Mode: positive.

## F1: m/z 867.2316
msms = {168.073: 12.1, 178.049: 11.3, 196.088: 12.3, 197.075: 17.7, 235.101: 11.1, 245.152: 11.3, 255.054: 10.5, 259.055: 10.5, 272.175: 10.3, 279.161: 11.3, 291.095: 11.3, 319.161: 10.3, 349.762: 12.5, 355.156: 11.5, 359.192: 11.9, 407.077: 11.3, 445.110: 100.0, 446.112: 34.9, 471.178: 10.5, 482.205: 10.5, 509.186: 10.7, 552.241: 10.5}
Best ion formula, uncertain: C40H44NaO20+. This ion alone may not settle the call. (p = 0.81). Elutes at 159 s.

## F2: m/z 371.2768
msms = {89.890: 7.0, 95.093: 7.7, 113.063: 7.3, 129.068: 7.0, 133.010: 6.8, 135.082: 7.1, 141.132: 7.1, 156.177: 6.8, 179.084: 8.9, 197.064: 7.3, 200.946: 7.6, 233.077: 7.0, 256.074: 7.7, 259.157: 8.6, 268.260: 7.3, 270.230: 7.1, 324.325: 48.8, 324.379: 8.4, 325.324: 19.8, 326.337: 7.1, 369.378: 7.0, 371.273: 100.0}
No annotation. Elutes at 361 s.

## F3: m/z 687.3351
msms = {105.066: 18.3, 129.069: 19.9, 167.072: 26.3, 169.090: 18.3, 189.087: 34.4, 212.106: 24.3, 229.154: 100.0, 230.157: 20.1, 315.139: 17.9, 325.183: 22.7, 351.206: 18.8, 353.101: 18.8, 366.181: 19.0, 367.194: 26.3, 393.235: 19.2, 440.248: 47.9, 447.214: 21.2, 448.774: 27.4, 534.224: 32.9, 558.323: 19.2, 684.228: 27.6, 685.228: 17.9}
Fragments with one fitting formula: 129.069 C10H9+, 105.066 C3H9N2O2+. Elutes at 213 s.

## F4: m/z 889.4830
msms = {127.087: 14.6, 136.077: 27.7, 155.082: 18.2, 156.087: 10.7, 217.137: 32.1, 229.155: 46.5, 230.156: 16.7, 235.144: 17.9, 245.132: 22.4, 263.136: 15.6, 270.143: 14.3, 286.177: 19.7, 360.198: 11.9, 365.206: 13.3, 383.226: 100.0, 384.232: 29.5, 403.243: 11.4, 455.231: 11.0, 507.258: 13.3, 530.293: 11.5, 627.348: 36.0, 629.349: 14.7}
Assigned ions: 229.155 C11H21N2O3+, 136.077 C8H10NO+. Tentatively CCC(C)C(NC(=O)C1CCCN1C(=O)CNC(=O)C1CCCN1C(=O)C(Cc1ccccc1)NC(=O)C1CCCN1C(=O)C(Cc1ccc(O)cc1)NC(=O)C(N)C(C)C)C(=O)O or a related isomer (C46H64N8O10, [M+H]+). Class: Carboxylic acids and derivatives. (p = 0.50). Elutes at 221 s.
Possible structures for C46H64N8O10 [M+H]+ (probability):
  CCC(C)C(NC(=O)C1CCCN1C(=O)CNC(=O)C1CCCN1C(=O)C(Cc1ccccc1)NC(=O)C1CCCN1C(=O)C(Cc1ccc(O)cc1)NC(=O)C(N)C(C)C)C(=O)O, p=0.38
  none of these, p=0.62

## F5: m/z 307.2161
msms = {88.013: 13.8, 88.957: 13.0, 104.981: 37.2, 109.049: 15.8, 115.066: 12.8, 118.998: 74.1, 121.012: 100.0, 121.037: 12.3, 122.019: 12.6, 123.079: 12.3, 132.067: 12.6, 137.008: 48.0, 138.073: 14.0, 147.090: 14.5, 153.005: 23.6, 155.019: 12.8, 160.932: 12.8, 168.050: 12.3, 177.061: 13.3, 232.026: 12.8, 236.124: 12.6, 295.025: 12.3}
Unknown. Elutes at 238 s.

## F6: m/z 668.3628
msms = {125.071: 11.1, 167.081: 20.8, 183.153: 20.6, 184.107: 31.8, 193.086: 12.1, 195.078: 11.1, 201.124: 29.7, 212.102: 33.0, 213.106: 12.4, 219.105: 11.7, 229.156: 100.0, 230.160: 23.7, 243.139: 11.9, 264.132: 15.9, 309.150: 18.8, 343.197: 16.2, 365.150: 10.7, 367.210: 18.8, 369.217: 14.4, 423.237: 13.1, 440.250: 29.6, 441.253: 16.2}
C30H50N7O10+; most likely C30H49N7O10 as [M+H]+. No structure assigned. Class: Peptidomimetics. A better scan would help confirm this. (p = 0.84). Elutes at 187 s.

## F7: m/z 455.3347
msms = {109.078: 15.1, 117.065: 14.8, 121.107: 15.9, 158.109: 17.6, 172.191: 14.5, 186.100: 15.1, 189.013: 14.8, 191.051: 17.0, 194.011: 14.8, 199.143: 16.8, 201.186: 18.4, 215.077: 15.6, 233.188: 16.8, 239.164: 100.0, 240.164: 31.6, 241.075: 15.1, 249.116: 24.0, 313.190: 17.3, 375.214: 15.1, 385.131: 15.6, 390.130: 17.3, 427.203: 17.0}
Fragments with one fitting formula: 117.065 C4H9N2O2+. Elutes at 300 s.

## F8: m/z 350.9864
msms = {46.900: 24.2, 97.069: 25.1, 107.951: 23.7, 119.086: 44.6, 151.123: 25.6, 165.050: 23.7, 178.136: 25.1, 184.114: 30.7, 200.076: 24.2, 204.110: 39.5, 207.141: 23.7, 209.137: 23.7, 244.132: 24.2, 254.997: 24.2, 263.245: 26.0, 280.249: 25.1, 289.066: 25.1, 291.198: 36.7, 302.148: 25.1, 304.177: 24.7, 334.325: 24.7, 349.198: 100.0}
Fragments with one fitting formula: 119.086 C9H11+. Elutes at 294 s.

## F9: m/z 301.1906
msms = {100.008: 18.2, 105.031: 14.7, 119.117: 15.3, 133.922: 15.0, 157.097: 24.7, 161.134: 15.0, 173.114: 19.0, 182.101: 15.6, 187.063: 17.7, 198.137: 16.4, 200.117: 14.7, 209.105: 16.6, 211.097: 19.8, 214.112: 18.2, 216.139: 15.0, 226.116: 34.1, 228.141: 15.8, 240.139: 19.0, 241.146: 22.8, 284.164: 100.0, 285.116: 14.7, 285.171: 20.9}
Mass differences fit NH3 to 284.164. Fragments: 284.164 C18H22NO2+, 157.097 C7H13N2O2+. C18H25N2O2+; most likely C18H24N2O2 as [M+H]+. No structure assigned. Some main peaks are unassigned, so the spectrum may be mixed. Elutes at 318 s.

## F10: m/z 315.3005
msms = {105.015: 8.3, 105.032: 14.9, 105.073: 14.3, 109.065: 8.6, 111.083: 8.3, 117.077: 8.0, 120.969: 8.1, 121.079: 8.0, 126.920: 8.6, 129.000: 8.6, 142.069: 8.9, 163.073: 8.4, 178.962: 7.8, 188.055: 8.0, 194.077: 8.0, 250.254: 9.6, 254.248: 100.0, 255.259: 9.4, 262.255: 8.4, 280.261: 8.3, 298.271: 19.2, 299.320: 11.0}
Main product ions: 254.248 C16H32NO+, 250.254 C17H32N+, 109.065 C7H9O+. Best ion formula, uncertain: C18H39N2O2+. (p = 0.82). Elutes at 291 s.
Possible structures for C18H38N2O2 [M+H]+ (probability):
  N-[2-(2-hydroxyethylamino)ethyl]tetradecanamide, CCCCCCCCCCCCCC(=O)NCCNCCO, p=0.10
  N-[2-(2-aminoethoxy)ethyl]tetradecanamide, CCCCCCCCCCCCCC(=O)NCCOCCN, p=0.04
  none of these, p=0.86

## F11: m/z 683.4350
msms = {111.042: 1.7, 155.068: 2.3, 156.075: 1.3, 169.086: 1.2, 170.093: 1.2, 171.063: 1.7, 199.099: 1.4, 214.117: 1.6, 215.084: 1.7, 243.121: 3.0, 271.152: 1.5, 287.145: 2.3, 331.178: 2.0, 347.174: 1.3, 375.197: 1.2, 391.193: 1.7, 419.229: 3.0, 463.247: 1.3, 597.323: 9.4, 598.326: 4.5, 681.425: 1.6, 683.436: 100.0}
Best ion formula, uncertain: C37H63O11+. A better scan would help confirm this. Elutes at 359 s.

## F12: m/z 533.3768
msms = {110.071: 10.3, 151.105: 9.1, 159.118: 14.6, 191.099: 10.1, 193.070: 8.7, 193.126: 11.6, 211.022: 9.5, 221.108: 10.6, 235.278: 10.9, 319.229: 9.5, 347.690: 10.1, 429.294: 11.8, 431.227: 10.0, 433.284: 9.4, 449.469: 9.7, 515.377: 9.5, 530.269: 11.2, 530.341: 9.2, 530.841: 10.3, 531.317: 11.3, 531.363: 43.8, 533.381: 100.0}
Fragments with one fitting formula: 159.118 C12H15+, 110.071 C5H8N3+. Commonly read as 110.071 (histidine immonium), though other structures fit. Elutes at 330 s.

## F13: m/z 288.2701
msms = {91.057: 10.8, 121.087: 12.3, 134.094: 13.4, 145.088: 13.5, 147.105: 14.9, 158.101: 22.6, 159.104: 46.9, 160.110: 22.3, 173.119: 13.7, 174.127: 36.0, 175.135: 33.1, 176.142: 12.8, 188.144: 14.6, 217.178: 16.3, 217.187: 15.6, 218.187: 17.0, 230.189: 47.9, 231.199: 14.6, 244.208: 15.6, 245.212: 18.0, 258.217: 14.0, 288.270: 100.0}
Fragments with one fitting formula: 174.127 C12H16N+. Formula candidates: C20H34N+, score 0.43. Elutes at 300 s.

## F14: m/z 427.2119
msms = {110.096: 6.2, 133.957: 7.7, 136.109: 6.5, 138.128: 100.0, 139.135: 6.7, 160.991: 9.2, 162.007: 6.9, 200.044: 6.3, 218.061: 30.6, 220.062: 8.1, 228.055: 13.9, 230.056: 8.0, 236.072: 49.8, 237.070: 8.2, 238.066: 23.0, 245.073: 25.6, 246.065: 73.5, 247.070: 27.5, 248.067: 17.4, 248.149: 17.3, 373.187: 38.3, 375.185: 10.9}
Fragments with one fitting formula: 138.128 C9H16N+, 110.096 C7H12N+. Elutes at 216 s.

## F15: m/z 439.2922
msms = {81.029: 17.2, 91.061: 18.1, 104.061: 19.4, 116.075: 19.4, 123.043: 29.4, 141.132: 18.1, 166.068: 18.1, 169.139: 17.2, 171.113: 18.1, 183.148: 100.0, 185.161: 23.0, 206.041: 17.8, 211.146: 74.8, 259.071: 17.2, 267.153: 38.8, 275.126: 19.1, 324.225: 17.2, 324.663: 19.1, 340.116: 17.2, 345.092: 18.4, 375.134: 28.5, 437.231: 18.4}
Peaks explained: 183.148 C10H19N2O+, 171.113 C8H15N2O2+. Best ion formula, uncertain: C22H39N4O5+. Some main peaks are unassigned, so the spectrum may be mixed. Elutes at 193 s.

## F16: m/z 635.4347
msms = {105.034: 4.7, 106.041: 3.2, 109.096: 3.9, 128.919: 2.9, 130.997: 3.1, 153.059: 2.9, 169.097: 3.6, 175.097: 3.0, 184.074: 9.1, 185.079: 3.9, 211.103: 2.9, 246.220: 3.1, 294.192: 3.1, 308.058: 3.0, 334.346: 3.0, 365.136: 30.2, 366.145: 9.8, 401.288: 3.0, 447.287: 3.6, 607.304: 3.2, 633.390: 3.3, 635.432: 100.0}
No annotation. Elutes at 354 s.

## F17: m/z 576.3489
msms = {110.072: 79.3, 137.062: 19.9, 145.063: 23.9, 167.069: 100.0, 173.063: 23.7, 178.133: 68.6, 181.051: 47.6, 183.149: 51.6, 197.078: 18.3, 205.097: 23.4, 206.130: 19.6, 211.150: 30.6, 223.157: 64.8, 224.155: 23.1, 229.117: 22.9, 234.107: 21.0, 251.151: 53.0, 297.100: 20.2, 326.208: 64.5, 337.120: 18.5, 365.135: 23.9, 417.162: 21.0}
Assigned ions: 234.107 C8H16N3O5+, 205.097 C11H13N2O2+, 183.149 C10H19N2O+, 178.133 C10H16N3+, 167.069 C9H11O3+, 110.072 C5H8N3+. Best ion formula, uncertain: C28H46N7O6+. (p = 0.58). Elutes at 181 s.
Possible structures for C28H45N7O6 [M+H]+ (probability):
  CC(C)CC(NC(=O)C1CCCN1C(=O)C(CC(C)C)NC(=O)C(N)Cc1cnc[nH]1)C(=O)N1CCCC1C(=O)O, p=0.31
  none of these, p=0.69

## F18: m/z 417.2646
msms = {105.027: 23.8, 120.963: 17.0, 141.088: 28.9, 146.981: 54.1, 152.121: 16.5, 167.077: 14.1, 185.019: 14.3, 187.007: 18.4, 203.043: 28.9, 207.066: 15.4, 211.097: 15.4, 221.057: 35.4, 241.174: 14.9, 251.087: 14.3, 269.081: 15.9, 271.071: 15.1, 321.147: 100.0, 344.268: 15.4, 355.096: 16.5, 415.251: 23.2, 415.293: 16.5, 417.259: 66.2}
Unassigned. Elutes at 350 s.

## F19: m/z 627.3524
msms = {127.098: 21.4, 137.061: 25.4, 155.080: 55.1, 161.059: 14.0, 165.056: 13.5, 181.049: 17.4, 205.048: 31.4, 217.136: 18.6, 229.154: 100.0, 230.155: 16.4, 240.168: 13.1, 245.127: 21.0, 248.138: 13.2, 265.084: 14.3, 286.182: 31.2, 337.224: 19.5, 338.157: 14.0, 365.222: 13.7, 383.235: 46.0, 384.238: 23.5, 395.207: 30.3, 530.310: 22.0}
Assigned ions: 337.224 C17H29N4O3+, 286.182 C18H24NO2+, 229.154 C11H21N2O3+, 181.049 C9H9O4+, 137.061 C8H9O2+, 127.098 C5H11N4+. Best ion formula, uncertain: C32H47N6O7+. (p = 0.58). Elutes at 202 s.
Possible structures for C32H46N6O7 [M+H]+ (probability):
  Isoleucine, L-prolyl-phenylalanyl-prolylglycyl-prolyl-, CCC(C)C(NC(=O)C1CCCN1C(=O)CNC(=O)C1CCCN1C(=O)C(Cc1ccccc1)NC(=O)C1CCCN1)C(=O)O, p=0.21
  none of these, p=0.79

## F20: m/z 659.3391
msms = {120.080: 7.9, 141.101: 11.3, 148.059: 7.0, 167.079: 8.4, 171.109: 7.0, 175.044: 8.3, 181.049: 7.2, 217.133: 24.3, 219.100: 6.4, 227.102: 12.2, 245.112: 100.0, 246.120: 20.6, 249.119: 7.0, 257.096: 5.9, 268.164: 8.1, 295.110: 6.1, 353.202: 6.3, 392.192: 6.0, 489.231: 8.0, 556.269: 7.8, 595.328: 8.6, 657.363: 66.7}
Fragment formulas: 489.231 C19H33N6O9+, 246.120 C8H16N5O4+, 245.112 C10H17N2O5+, 227.102 C10H15N2O4+, 217.133 C13H17N2O+, 141.101 C7H13N2O+. Best ion formula, uncertain: C32H47N6O9+. (p = 0.58). Elutes at 185 s.
Possible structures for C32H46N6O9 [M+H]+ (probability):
  CC(NC(=O)C(N)C(C)C)C(=O)N1CCCC1C(=O)NC(Cc1ccccc1)C(=O)N1CCCC1C(=O)NC(CCC(=O)O)C(=O)O, p=0.31
  none of these, p=0.69

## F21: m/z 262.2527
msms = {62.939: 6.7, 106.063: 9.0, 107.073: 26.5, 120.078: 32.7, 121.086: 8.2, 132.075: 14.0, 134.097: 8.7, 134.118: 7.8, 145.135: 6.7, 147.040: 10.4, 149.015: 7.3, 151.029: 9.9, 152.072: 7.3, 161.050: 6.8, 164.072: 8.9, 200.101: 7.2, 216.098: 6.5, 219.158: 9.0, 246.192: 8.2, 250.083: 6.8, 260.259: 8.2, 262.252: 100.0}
Best ion formula, uncertain: C18H32N+. Elutes at 313 s.

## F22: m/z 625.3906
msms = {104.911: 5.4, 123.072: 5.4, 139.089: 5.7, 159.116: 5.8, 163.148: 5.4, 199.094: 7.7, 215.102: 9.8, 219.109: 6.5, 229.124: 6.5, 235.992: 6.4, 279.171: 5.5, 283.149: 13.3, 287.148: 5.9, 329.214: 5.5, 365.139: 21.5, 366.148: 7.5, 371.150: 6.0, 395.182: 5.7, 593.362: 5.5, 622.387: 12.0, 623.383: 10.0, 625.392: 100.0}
Mass differences fit CH4O to 593.362. Fragments with one fitting formula: 163.148 C12H19+. Elutes at 344 s.

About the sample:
MS platform: maXis
Study design: Swab samples were collected from a laptop surface and analysed by LC-MS/MS to profile surface chemistry.
This injection: run type: blank
Dataset: laptop v3
